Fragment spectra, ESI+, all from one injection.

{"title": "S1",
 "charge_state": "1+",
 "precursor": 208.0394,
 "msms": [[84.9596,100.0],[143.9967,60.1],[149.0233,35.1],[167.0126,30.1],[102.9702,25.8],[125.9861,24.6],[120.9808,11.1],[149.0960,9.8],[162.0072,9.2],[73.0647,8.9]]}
Likely calcium adduct ion: CaC7H10N3O2+. Retention 6.3 min.

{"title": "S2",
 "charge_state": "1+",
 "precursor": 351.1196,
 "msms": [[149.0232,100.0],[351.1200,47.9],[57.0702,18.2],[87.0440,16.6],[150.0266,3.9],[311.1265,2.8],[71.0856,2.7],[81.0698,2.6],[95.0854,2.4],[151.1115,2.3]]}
Ion C19H20NaO5+, likely [M+Na]+ of C19H20O5; structure open. A better scan would help confirm this. Retention 6.3 min.
Annotated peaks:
- m/z 57.0702 C4H9+
- m/z 87.0440 C4H7O2+
- m/z 149.0232 C8H5O3+
- m/z 351.1200 precursor

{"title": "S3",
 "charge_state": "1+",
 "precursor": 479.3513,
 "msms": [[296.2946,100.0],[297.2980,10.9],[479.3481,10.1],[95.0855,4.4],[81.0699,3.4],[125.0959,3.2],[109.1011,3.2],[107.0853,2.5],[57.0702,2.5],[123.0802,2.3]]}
Tentative composition C24H51N2O5S+. Retention 6.3 min.
Annotated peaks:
- m/z 95.0855 C7H11+
- m/z 296.2946 C19H38NO+
- m/z 479.3481 precursor
Structure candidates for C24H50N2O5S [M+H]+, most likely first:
- CCCCCCCCCCCCCCCC(=O)NCCC[N+](C)(C)CC(O)CS(=O)(=O)[O-] 0.44
- other 0.56

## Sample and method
Source given for the study: built environment
Mass spectrometer: Q Exactive
Study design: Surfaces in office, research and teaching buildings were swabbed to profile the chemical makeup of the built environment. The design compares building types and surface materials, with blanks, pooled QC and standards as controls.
Material: cloth surface swab
Surface location: floor_office
Method: C18 positive ESI Q Exactive Plus
Setting: research building
Extract: 50% ethanol
Dataset: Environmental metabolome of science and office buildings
